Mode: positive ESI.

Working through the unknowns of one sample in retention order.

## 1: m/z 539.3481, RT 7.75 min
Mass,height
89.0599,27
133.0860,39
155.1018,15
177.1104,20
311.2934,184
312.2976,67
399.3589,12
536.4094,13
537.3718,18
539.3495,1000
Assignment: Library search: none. Formula: undetermined. Small ions: 133.0860 C6H13O3+, 89.0599 C4H9O2+.

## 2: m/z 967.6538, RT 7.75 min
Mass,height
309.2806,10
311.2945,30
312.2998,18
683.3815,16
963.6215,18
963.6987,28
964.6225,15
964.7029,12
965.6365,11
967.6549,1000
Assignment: Best ion formula, uncertain: C48H96NaO17+. Another ion of the same compound would help confirm this.

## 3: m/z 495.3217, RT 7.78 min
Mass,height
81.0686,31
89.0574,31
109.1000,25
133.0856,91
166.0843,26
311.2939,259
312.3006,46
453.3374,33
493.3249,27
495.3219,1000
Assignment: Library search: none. Formula: undetermined. Small ions: 133.0856 C6H13O3+.

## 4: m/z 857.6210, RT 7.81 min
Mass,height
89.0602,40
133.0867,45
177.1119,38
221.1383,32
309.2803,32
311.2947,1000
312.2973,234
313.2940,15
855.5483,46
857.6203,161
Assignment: Ion C44H89O15+, likely [M+H]+ of C44H88O15; structure open. (p = 0.70).
Assigned peaks: 89.0602 = C4H9O2+; 133.0867 = C6H13O3+; 311.2947 = C20H39O2+; 857.6203 = C44H89O15+ (precursor)
Possible structures for C44H88O15 [M+H]+ (probability): CCCCCCCCCCCCCCCCCC(=O)OCCOCCOCCOCCOCCOCCOCCOCCOCCOCCOCCOCCOCCO (in silico) 0.18; other 0.82

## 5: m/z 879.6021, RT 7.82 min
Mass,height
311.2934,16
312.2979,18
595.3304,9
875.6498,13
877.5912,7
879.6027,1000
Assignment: Best ion formula, uncertain: C44H88NaO15+. Another ion of the same compound would help confirm this.

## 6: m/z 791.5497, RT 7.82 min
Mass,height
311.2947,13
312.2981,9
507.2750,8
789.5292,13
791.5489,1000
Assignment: Best ion formula, uncertain: C40H80NaO13+. Another ion of the same compound would help confirm this.

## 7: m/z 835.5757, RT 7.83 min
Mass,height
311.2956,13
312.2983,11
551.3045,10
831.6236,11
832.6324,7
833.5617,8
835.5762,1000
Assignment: Best ion formula, uncertain: C42H84NaO14+. Another ion of the same compound would help confirm this.

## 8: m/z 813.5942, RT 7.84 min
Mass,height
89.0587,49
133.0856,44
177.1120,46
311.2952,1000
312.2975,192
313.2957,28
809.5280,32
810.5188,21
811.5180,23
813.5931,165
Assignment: Tentatively CCCCCCCCCCCCCCCCCC(=O)OCCOCCOCCOCCOCCOCCOCCOCCOCCOCCOCCOCCO or a related isomer (C42H84O14, [M+H]+). This scan alone may not settle the call. (p = 0.54).
Assigned peaks: 89.0587 = C4H9O2+; 133.0856 = C6H13O3+; 177.1120 = C8H17O4+; 311.2952 = C20H39O2+; 813.5931 = C42H85O14+ (precursor)
Possible structures for C42H84O14 [M+H]+ (probability): CCCCCCCCCCCCCCCCCC(=O)OCCOCCOCCOCCOCCOCCOCCOCCOCCOCCOCCOCCO 0.54; CCCCCCCCC(CCCCCCCC)C(=O)OCCOCCOCCOCCOCCOCCOCCOCCOCCOCCOCCOCCO 0.03; other 0.43
